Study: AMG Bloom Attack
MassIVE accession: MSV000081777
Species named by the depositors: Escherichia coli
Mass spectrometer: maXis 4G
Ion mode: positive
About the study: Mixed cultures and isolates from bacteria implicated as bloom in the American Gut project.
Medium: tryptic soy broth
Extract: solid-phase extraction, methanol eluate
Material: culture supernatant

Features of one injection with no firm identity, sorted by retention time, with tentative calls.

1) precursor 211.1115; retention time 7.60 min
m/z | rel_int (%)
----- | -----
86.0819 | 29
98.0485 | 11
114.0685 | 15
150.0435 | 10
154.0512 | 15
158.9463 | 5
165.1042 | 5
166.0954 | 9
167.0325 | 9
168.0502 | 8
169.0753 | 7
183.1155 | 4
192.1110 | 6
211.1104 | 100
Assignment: Precursor loses CO to 183.1155, CH2O2 to 165.1042.

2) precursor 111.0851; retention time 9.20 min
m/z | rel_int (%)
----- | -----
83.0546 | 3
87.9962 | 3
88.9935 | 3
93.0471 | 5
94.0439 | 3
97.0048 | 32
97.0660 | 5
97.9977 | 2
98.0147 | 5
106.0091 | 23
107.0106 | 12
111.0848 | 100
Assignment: Precursor loses C2H4 to 83.0546.

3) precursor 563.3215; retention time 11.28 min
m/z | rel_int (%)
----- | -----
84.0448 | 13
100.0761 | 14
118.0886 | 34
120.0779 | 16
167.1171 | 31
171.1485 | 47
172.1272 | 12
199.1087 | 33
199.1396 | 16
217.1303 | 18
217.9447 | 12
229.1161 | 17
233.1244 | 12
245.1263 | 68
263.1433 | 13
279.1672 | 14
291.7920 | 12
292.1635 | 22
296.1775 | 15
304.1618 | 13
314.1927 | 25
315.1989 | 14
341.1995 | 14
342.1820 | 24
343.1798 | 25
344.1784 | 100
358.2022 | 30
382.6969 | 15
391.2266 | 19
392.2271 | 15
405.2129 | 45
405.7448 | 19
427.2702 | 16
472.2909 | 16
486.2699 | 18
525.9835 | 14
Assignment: Small ions: 84.0448 C4H6NO+.
